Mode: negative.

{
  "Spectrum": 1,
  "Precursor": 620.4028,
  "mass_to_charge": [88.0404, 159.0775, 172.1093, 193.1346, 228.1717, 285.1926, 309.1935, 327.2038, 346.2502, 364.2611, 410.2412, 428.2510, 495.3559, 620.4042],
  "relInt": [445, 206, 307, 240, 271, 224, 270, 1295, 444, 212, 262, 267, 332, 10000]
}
Peaks explained: 346.2502 C20H32N3O2-, 327.2038 C15H27N4O4-, 88.0404 C3H6NO2-. Ion formula probably C32H54N5O7-. (p = 0.58).

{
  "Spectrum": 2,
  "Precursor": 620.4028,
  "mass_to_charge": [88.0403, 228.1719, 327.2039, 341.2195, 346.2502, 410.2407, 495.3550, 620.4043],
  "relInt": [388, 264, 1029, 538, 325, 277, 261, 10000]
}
Ion formula probably C32H54N5O7-. (p = 0.58).

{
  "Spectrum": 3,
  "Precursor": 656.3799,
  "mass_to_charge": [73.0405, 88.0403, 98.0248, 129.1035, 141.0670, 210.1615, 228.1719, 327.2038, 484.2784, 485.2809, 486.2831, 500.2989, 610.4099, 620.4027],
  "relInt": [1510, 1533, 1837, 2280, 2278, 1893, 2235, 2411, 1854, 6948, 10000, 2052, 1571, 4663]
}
Mass differences fit HCl to 620.4027. Likely formula C32H55N5O7 ([M+Cl]-, ion C32H55ClN5O7-). This ion alone may not settle the call. (p = 0.78).

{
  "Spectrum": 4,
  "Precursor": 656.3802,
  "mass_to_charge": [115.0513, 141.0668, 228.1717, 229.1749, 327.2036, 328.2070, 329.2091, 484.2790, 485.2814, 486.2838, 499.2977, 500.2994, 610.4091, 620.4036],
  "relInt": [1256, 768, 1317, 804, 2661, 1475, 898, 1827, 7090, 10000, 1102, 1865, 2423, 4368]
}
Mass differences fit HCl to 620.4036. Likely formula C32H55N5O7 ([M+Cl]-, ion C32H55ClN5O7-). This ion alone may not settle the call. (p = 0.73).

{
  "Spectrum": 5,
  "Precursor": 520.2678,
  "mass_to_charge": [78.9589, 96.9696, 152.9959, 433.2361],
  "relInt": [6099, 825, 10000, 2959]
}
Assigned ions: 152.9959 C3H6O5P-, 78.9589 O3P-. Tentatively the lipid LPS 18:2 (C24H44NO9P, [M-H]-). (p = 0.50).

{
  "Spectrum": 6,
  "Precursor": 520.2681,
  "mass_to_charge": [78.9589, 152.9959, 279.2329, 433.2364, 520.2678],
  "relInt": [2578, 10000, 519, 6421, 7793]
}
Tentatively the lipid LPS 18:2 (C24H44NO9P, [M-H]-). (p = 0.51).

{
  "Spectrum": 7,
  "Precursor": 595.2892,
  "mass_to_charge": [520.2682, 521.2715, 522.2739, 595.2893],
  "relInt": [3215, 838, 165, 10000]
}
Composition C27H48O12P-; not identified further. This scan alone may not settle the call.

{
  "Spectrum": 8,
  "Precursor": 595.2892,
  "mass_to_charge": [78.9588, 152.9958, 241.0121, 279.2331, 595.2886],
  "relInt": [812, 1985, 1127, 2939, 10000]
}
Probably LPI 18:2, C27H49O12P, as [M-H]-. (p = 0.84).

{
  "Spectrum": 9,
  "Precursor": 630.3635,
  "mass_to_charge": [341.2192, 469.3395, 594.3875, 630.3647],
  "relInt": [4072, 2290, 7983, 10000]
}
Mass differences fit HCl to 594.3875. Assigned ions: 594.3875 C30H52N5O7-, 469.3395 C24H45N4O5-, 341.2192 C16H29N4O4-. Likely formula C30H53N5O7 ([M+Cl]-, ion C30H53ClN5O7-). (p = 0.78).
Candidates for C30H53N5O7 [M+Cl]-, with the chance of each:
emericellamide C, CCCCCCCC1OC(=O)C(C)NC(=O)C(C)NC(=O)C(CC(C)C)NC(=O)C(C(C)C)NC(=O)CNC(=O)C1C, p=0.10
CCCCCCCC1OC(=O)C(CC(C)C)NC(=O)C(C(C)C)NC(=O)C(C)NC(=O)C(C)NC(=O)CNC(=O)C1C, p=0.09
emericellamide D, CCCCCCC(C)C1CC(=O)NCC(=O)NC(C(C)C)C(=O)NC(CC(C)C)C(=O)NC(C)C(=O)NC(C)C(=O)O1, p=0.07
CCCCC(C)C1CC(=O)NCC(=O)NC(C(C)C)C(=O)NC(CC(C)C)C(=O)NC(C)C(=O)NC(C(C)C)C(=O)O1, p=0.04
something else, p=0.70

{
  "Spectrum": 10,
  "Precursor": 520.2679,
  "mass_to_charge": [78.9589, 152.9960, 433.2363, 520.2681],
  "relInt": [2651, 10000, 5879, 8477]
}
Fragments: 433.2363 C21H38O7P-, 152.9960 C3H6O5P-, 78.9589 O3P-. Tentatively the lipid LPS 18:2 (C24H44NO9P, [M-H]-). (p = 0.51).

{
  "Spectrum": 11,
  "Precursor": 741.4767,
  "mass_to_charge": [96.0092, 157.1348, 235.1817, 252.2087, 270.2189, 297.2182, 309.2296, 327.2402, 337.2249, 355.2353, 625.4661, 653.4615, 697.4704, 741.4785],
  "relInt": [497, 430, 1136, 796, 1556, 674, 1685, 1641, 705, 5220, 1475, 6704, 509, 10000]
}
Low-mass fragments fit 157.1348 C8H17N2O-, 96.0092 C4H2NO2-. Tentative formulas, best first: C36H65N6O10-, score 0.49.

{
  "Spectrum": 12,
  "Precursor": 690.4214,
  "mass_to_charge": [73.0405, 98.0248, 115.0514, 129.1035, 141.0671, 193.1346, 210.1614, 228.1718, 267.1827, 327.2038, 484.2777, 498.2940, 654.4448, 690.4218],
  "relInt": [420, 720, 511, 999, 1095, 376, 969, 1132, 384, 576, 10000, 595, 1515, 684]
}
Mass differences fit HCl to 654.4448. Likely formula C33H61N5O8 ([M+Cl]-, ion C33H61ClN5O8-). (p = 0.71).

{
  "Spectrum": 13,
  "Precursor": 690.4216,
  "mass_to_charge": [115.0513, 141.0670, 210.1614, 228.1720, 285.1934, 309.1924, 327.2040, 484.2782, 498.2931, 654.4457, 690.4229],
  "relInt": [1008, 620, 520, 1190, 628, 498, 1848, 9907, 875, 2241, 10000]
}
Mass differences fit HCl to 654.4457. Likely formula C33H61N5O8 ([M+Cl]-, ion C33H61ClN5O8-). (p = 0.72).

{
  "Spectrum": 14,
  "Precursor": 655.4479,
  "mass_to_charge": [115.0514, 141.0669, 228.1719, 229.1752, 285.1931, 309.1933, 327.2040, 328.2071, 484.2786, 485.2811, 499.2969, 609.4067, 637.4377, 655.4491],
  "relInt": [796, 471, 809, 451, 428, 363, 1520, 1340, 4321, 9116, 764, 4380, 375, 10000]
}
Mass differences fit C2H6O to 609.4067. Composition C33H60N5O8-; not identified further. What was isolated is the M+1 isotope of that ion.

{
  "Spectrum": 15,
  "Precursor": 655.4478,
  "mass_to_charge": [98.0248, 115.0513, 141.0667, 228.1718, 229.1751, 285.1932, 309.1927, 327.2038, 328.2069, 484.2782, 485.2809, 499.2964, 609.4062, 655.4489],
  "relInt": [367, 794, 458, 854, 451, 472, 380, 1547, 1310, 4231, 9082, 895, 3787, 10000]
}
Mass differences fit C2H6O to 609.4062. Composition C33H60N5O8-; not identified further. What was isolated is the M+1 isotope of that ion.

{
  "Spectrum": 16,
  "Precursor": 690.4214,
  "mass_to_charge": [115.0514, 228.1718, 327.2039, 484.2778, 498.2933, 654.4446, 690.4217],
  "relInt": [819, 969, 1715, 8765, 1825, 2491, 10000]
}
Mass differences fit HCl to 654.4446. Main product ions: 654.4446 C33H60N5O8-, 498.2933 C23H40N5O7-, 484.2778 C22H38N5O7-, 327.2039 C15H27N4O4-, 228.1718 C11H22N3O2-, 115.0514 C4H7N2O2-. Likely formula C33H61N5O8 ([M+Cl]-, ion C33H61ClN5O8-). (p = 0.71).

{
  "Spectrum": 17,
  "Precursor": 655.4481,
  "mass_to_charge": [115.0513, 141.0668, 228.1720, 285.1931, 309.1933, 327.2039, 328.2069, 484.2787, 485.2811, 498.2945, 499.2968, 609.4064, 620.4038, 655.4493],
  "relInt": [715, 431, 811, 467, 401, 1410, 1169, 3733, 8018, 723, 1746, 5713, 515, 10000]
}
Mass differences fit C2H6O to 609.4064. Composition C33H60N5O8-; not identified further. What was isolated is the M+1 isotope of that ion.

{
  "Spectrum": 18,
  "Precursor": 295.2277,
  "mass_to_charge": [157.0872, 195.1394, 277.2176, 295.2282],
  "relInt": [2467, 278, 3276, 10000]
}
Mass differences fit H2O to 277.2176. Main product ions: 277.2176 C18H29O2-, 195.1394 C12H19O2-, 157.0872 C8H13O3-. Tentatively the lipid FA 18:2;O (C18H32O3, [M-H]-). (p = 0.56).

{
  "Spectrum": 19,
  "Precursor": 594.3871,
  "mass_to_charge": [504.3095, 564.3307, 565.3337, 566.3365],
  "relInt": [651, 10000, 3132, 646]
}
Composition C30H52N5O7-; not identified further. This scan alone may not settle the call. Some main peaks are unassigned, so the spectrum may be mixed.

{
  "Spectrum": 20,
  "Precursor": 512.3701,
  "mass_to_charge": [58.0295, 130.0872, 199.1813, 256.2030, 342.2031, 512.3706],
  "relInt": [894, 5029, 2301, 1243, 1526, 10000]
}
Ion formula probably C27H50N3O6-. (p = 0.52).

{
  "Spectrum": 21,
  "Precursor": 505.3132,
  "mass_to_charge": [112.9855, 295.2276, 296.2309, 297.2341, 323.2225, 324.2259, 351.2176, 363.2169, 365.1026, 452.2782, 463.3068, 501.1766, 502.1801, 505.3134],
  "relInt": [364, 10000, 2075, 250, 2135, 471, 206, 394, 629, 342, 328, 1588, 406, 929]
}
Likely formula C25H48NO7P ([M-H]-, ion C25H47NO7P-). What was isolated is the M+1 isotope of that ion. (p = 0.90).

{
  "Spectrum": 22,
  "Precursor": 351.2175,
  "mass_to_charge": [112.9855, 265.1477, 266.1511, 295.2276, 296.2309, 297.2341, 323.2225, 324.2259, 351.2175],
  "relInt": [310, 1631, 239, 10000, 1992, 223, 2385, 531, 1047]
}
Mass differences fit CO to 323.2225. Ion formula probably C20H31O5-. (p = 0.61).

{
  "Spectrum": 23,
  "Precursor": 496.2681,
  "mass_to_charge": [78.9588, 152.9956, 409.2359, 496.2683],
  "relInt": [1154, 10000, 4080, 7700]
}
Main product ions: 409.2359 C19H38O7P-, 152.9956 C3H6O5P-, 78.9588 O3P-. Probably LPS 16:0, C22H44NO9P, as [M-H]-. (p = 0.87).

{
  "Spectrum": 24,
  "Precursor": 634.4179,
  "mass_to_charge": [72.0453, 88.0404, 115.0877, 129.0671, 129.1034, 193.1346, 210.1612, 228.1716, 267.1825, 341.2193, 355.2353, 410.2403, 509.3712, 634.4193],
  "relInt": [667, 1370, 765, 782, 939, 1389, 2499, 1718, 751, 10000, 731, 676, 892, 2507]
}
Low-mass fragments fit 129.1034 C6H13N2O-, 129.0671 C5H9N2O2-, 115.0877 C5H11N2O-, 88.0404 C3H6NO2-, 72.0453 C3H6NO-.

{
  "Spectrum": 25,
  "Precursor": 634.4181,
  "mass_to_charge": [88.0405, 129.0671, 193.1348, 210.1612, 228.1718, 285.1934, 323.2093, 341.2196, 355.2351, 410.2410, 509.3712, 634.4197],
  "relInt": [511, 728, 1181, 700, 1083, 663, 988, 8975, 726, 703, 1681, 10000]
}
Low-mass fragments fit 129.0671 C5H9N2O2-, 88.0405 C3H6NO2-. Tentative formulas, best first: C33H56N5O7-, score 0.15.

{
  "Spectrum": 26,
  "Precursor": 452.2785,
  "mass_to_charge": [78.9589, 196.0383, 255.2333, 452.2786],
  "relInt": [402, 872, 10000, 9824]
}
Assigned ions: 255.2333 C16H31O2-, 196.0383 C5H11NO5P-, 78.9589 O3P-. Tentatively the lipid LPE 16:0 (C21H44NO7P, [M-H]-). (p = 0.65).

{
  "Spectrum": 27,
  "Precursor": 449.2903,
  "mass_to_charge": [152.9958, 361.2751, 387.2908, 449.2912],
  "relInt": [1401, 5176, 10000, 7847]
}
Ion formula probably C26H41O6-. (p = 0.61).

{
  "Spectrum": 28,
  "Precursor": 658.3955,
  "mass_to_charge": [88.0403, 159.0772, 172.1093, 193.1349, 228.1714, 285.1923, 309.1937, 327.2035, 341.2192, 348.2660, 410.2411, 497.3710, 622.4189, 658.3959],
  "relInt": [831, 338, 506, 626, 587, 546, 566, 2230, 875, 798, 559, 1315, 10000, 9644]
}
Mass differences fit HCl to 622.4189. Likely formula C32H57N5O7 ([M+Cl]-, ion C32H57ClN5O7-). (p = 0.86).
Candidates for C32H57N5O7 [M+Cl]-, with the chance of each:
emericellamide F, CCCCCCCCC(C)C1CC(=O)NCC(=O)NC(C(C)C)C(=O)NC(CC(C)C)C(=O)NC(C)C(=O)NC(C)C(=O)O1, p=0.09
emericellamide E, CCCCCCCCCC1OC(=O)C(C)NC(=O)C(C)NC(=O)C(CC(C)C)NC(=O)C(C(C)C)NC(=O)CNC(=O)C1C, p=0.08
something else, p=0.83

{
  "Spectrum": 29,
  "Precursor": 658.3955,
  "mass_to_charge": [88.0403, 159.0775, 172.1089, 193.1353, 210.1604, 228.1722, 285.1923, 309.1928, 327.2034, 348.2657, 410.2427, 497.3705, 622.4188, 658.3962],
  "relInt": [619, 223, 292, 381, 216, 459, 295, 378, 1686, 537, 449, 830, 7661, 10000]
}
Mass differences fit HCl to 622.4188. Likely formula C32H57N5O7 ([M+Cl]-, ion C32H57ClN5O7-). (p = 0.86).
Candidates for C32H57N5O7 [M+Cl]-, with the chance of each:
emericellamide F, CCCCCCCCC(C)C1CC(=O)NCC(=O)NC(C(C)C)C(=O)NC(CC(C)C)C(=O)NC(C)C(=O)NC(C)C(=O)O1, p=0.09
emericellamide E, CCCCCCCCCC1OC(=O)C(C)NC(=O)C(C)NC(=O)C(CC(C)C)NC(=O)C(C(C)C)NC(=O)CNC(=O)C1C, p=0.08
something else, p=0.83
